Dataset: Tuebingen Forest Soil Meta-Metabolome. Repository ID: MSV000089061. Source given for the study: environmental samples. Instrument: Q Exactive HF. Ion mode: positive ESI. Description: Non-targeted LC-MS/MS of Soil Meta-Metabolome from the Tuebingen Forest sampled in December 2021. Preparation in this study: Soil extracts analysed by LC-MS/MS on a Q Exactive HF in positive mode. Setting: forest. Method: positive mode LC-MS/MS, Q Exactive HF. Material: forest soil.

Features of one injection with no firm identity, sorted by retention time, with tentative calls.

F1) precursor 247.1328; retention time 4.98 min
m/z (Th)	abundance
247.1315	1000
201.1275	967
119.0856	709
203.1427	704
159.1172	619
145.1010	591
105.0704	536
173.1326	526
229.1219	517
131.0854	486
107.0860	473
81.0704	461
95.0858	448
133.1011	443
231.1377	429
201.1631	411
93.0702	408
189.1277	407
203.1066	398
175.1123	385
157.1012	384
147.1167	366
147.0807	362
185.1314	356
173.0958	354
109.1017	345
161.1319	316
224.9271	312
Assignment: Precursor loses H2O to 229.1219, CO2 to 203.1427, CH2O2 to 201.1275, C2H2O3 to 173.1326. Fragments with one fitting formula: 173.1326 C13H17+, 157.1012 C12H13+, 119.0856 C9H11+, 109.1017 C8H13+, 107.0860 C8H11+, 105.0704 C8H9+, 95.0858 C7H11+, 93.0702 C7H9+, 81.0704 C6H9+.

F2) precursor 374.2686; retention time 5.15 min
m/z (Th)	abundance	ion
74.0970	1000	C4H12N+
147.0804	300
187.1117	259	C13H15O+
137.0597	208	C8H9O2+
269.1896	120	C19H25O+
57.0706	102	C4H9+
332.2216	92	C20H30NO3+
107.0859	84	C8H11+
315.1945	76
145.0648	66	C10H9O+
131.0857	58
227.1429	42	C16H19O+
75.1003	42
135.0807	41	C9H11O+
188.1152	38
199.1121	35
213.1269	35
60.0450	34
148.0839	33
119.0853	32
149.0965	31
251.1799	31
Assignment: Ion formula probably C23H36NO3+. Confidence 0.84.

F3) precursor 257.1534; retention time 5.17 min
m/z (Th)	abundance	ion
227.0700	1000
147.0804	800
257.1532	527	precursor
159.0805	477	C11H11O+
213.1279	438	C15H17O+
157.1011	429	C12H13+
171.1166	385	C13H15+
95.0857	305	C7H11+
213.1633	301	C16H21+
81.0704	294	C6H9+
199.1116	284	C14H15O+
143.0858	269	C11H11+
199.1478	264	C15H19+
105.0702	262	C8H9+
159.1167	259
107.0857	241	C8H11+
119.0858	235	C9H11+
131.0853	228
173.0959	223	C12H13O+
109.1015	215	C8H13+
211.1114	199	C15H15O+
185.1323	192	C14H17+
145.1010	191
185.0960	190	C13H13O+
173.1324	187	C13H17+
147.1164	181
211.1481	177	C16H19+
189.0901	177
Assignment: Ion formula probably C17H21O2+. Confidence 0.84.

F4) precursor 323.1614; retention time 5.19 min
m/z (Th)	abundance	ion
74.0970	1000
323.1596	362	precursor
137.0596	319	C8H9O2+
107.0857	208	C8H11+
81.0704	186	C6H9+
189.0915	177	C12H13O2+
305.1746	170
121.1013	167
93.0702	162	C7H9+
95.0858	160	C7H11+
245.1531	156	C16H21O2+
119.0854	152	C9H11+
123.0807	143	C8H11O+
159.1168	141
107.0491	139	C7H7O+
57.0707	138	C4H9+
291.1011	134
145.1008	133
231.1386	127	C15H19O2+
173.1320	124	C13H17+
105.0703	122	C8H9+
149.0966	121
71.0497	117	C4H7O+
133.1008	117
109.0649	114	C7H9O+
97.0650	107	C6H9O+
259.1683	107
109.1015	106	C8H13+
Assignment: Composition C19H24NaO3+; not identified further. This ion alone may not settle the call. Confidence 0.96.

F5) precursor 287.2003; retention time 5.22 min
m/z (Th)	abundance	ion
269.1280	1000
287.2000	502	precursor
243.1739	449	C17H23O+
95.0859	386	C7H11+
109.1014	345	C8H13+
145.1012	316
107.0858	302	C8H11+
81.0704	296	C6H9+
241.1947	285	C18H25+
185.1326	284	C14H17+
147.0805	278
159.1167	265
119.0856	257	C9H11+
147.1170	251
171.1169	244	C13H15+
105.0701	242	C8H9+
93.0703	240	C7H9+
133.1012	229
121.1014	224
157.1012	216	C12H13+
161.0961	214	C11H13O+
199.1477	210	C15H19+
241.1586	210	C17H21O+
173.1324	207	C13H17+
173.0960	206	C12H13O+
143.0855	203	C11H11+
121.0649	203	C8H9O+
69.0704	201	C5H9+
Assignment: Composition C19H27O2+; not identified further. Confidence 0.92.

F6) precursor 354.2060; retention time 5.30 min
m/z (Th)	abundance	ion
74.0970	1000	C4H12N+
354.2062	739	precursor
137.0597	268	C8H9O2+
339.1570	157
313.1792	121
107.0858	111	C8H11+
95.0861	108	C7H11+
337.1793	98
57.0706	94	C4H9+
161.0965	91	C11H13O+
151.0386	84	C8H7O3+
119.0857	73	C9H11+
237.0923	68	C16H13O2+
280.0686	65
81.0704	64	C6H9+
121.1011	62
149.0962	62
187.0753	58	C12H11O2+
173.0960	58	C12H13O+
93.0701	55	C7H9+
145.1008	54
109.1012	53	C8H13+
267.1751	53	C19H23O+
95.0494	52	C6H7O+
229.0862	51	C14H13O3+
73.0472	51
175.0755	50	C11H11O2+
123.0802	49	C8H11O+
Assignment: Ion formula probably C22H28NO3+. Confidence 0.78.

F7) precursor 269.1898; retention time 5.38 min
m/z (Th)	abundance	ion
197.1323	1000	C15H17+
170.1176	934
269.1895	610	precursor
225.1635	256	C17H21+
152.1070	237
124.1122	191
171.1185	186
198.1360	183
169.1011	183	C13H13+
252.1966	162
83.0861	157	C6H11+
100.1124	156
81.0704	155	C6H9+
183.1168	151	C14H15+
155.0851	149	C12H11+
107.0857	145	C8H11+
95.0861	143	C7H11+
157.1009	126	C12H13+
73.0654	120	C4H9O+
159.1166	119
147.0803	115
225.1277	108	C16H17O+
55.0549	107	C4H7+
109.1014	107	C8H13+
153.0182	105
213.1277	103	C15H17O+
145.1010	102
143.0857	102	C11H11+
Assignment: Ion formula probably C19H25O+. Confidence 0.60.
Candidates, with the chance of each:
14% C=CC1(CO)C=C2C(=O)CC3C(C)(O)CCCC3(C)C2CC1 as [M+H-2H2O]+
5% C=C1C=C2CCC3C(=CCC4(C)C(=O)CCC34)C2CC1 as [M+H]+
81% other

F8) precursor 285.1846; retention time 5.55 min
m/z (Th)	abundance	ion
285.1839	1000	precursor
257.1171	697
239.1068	573
85.0653	520	C5H9O+
197.1319	487	C15H17+
157.1014	467	C12H13+
131.0854	467
95.0859	452	C7H11+
81.0704	394	C6H9+
171.1167	383	C13H15+
183.1169	379	C14H15+
107.0858	377	C8H11+
145.1010	361
133.1012	360
105.0701	355	C8H9+
185.1324	345	C14H17+
241.1231	331	C16H17O2+
109.1014	324	C8H13+
239.1793	319	C18H23+
241.1575	317
159.1170	305
143.0856	296	C11H11+
149.0961	295
119.0857	294	C9H11+
225.1271	292	C16H17O+
211.1116	291	C15H15O+
93.0704	290	C7H9+
159.0808	288	C11H11O+
Assignment: Composition C19H25O2+; not identified further. Confidence 0.98.

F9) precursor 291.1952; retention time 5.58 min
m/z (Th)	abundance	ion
273.1844	1000
71.0497	820	C4H7O+
159.1167	638
205.1220	557	C13H17O2+
81.0704	419	C6H9+
119.0857	416	C9H11+
93.0703	409	C7H9+
187.1116	385	C13H15O+
107.0858	375	C8H11+
95.0859	361	C7H11+
133.1011	358
145.1011	346
105.0701	323	C8H9+
121.1013	305
67.0548	293	C5H7+
291.1949	265	precursor
161.0960	263	C11H13O+
177.1273	262	C12H17O+
79.0547	258	C6H7+
245.1894	255	C17H25O+
121.0649	252	C8H9O+
147.1167	249
131.0855	248
109.1015	246	C8H13+
274.1877	243
185.1325	237	C14H17+
135.1167	227	C10H15+
69.0705	224	C5H9+
Assignment: Composition C18H27O3+; not identified further. Confidence 1.00.

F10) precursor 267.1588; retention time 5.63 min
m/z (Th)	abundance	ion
197.1323	1000
231.1377	923	C15H19O2+
203.1430	639	C14H19O+
95.0859	524	C7H11+
267.1578	363	precursor
185.1324	349	C14H17+
119.0856	349	C9H11+
249.1478	336
175.1480	331	C13H19+
145.1011	233
159.1165	228
81.0704	217	C6H9+
147.0804	210
213.1272	208	C15H17O+
105.0702	196	C8H9+
109.1015	188	C8H13+
133.1012	183
107.0857	180	C8H11+
232.1416	179
155.0854	175	C12H11+
121.1012	164
161.1323	157	C12H17+
157.1011	154	C12H13+
69.0705	154	C5H9+
225.1274	152
135.1167	146	C10H15+
123.1171	145	C9H15+
195.1166	145	C15H15+
Assignment: Composition C15H23O4+; not identified further. Confidence 1.00.

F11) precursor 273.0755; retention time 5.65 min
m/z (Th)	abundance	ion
203.0701	1000	C12H11O3+
231.0650	208	C13H11O4+
204.0736	145
273.0768	102	precursor
95.0860	81
105.0702	80	C8H9+
145.1011	73
175.0753	72	C11H11O2+
81.0704	62
227.1429	54
109.1014	52
171.1167	52
119.0858	49
147.0802	48
107.0858	47
133.1011	47
229.1588	43
157.1013	43	C12H13+
173.1324	39
131.0855	38
121.1014	37
159.1165	33
93.0703	33
232.0683	33
147.1166	32
143.0853	31
227.1788	31
Assignment: Ion formula probably C15H13O5+. Confidence 0.79.

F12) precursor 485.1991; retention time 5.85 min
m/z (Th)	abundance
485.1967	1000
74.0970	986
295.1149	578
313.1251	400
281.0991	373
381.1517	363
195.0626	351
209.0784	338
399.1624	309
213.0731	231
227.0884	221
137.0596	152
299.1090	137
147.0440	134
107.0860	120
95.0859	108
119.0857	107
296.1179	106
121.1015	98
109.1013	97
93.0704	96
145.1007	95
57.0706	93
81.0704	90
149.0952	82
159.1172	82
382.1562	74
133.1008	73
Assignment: Fragments with one fitting formula: 119.0857 C9H11+, 109.1013 C8H13+, 107.0860 C8H11+, 95.0859 C7H11+, 93.0704 C7H9+, 81.0704 C6H9+, 74.0970 C4H12N+.

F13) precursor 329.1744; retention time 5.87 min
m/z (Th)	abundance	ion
201.0907	1000	C13H13O2+
329.1741	828	precursor
227.1063	242	C15H15O2+
202.0941	146
213.0908	146	C14H13O2+
283.1687	124
241.1583	98	C17H21O+
285.1844	61	C19H25O2+
297.1843	57
185.0959	52	C13H13O+
187.1117	51	C13H15O+
265.1581	46
147.0803	46
161.0596	46	C10H9O2+
107.0858	45	C8H11+
313.1795	43
228.1102	42
213.1259	41
159.0802	39
173.0960	39
199.1116	37
255.1741	34
267.1738	34
269.1894	32
187.0751	31
161.0959	30
Assignment: C20H25O4+; most likely C20H24O4 as [M+H]+. No structure assigned. Likely class: Prenol lipids. Confidence 0.87.
Candidates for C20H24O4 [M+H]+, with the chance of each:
10% CC1OC(=O)c2cc3c(cc21)CCC1C(C)(C(=O)O)CCCC31C
90% other

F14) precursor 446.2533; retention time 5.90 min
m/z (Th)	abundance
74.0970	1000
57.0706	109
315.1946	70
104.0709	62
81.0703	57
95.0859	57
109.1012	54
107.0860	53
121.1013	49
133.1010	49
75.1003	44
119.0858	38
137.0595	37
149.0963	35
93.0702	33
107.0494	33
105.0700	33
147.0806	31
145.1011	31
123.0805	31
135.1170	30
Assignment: Tentative formulas, best first: C25H36NO6+ (84% of fragment height). If C25H36NO6+: main product ions: 109.1012 C8H13+, 107.0860 C8H11+, 104.0709 C4H10NO2+, 95.0859 C7H11+, 81.0703 C6H9+, 74.0970 C4H12N+, 57.0706 C4H9+.

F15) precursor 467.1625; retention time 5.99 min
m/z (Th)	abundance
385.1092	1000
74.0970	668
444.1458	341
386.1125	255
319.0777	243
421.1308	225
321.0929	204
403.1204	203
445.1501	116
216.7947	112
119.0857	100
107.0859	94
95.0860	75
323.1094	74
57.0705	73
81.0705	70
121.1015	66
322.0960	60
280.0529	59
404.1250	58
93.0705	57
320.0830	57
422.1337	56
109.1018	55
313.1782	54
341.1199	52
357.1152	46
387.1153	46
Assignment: Fragments with one fitting formula: 119.0857 C9H11+, 109.1018 C8H13+, 107.0859 C8H11+, 95.0860 C7H11+, 93.0705 C7H9+, 74.0970 C4H12N+.

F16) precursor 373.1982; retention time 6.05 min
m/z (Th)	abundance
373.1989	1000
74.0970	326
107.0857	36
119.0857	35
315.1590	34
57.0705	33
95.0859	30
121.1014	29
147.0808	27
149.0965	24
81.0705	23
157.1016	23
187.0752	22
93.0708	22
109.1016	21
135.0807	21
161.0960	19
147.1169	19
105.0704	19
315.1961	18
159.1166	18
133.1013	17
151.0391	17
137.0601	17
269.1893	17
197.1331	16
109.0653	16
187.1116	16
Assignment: C20H30NaO5+; most likely C20H30O5 as [M+Na]+. No structure assigned.

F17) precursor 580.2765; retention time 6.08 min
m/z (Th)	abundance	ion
74.0970	1000	C4H12N+
136.0757	806	C8H10NO+
72.0814	629	C4H10N+
174.0550	402	C10H8NO2+
181.0973	260	C9H13N2O2+
171.1491	200	C9H19N2O+
290.1494	196	C15H20N3O3+
202.0499	162	C11H8NO3+
146.0601	151	C9H8NO+
147.0443	143	C9H7O2+
318.1443	133
235.1442	127	C13H19N2O2+
191.0817	114	C10H11N2O2+
199.1440	112	C10H19N2O2+
382.1390	112
149.0960	101
137.0795	88
57.0705	80	C4H9+
137.0593	57	C8H9O2+
107.0493	49	C7H7O+
263.1378	49
119.0856	45	C9H11+
122.0812	45	C4H12NO3+
69.0340	43	C4H5O+
175.0746	42
297.1855	41	C20H25O2+
55.0548	41	C4H7+
95.0857	40	C7H11+
Assignment: C30H38N5O7+; most likely C30H37N5O7 as [M+H]+. No structure assigned. Confidence 0.71.

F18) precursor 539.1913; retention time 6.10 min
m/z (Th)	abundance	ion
147.0440	1000	C9H7O2+
149.0961	171
184.1332	121
119.0493	115	C8H7O+
74.0970	109
148.0474	105
226.1437	45
417.2788	35
Assignment: Ion formula probably C29H31O10+. This ion alone may not settle the call. Confidence 0.90.

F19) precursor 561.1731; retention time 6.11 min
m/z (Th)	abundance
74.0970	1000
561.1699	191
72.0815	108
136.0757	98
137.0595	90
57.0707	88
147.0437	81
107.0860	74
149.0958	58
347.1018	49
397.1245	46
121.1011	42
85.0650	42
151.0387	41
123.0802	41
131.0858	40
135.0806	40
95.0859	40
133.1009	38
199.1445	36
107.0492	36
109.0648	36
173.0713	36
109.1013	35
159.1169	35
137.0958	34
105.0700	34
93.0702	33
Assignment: Fragments with one fitting formula: 136.0757 C8H10NO+, 107.0860 C8H11+, 74.0970 C4H12N+.
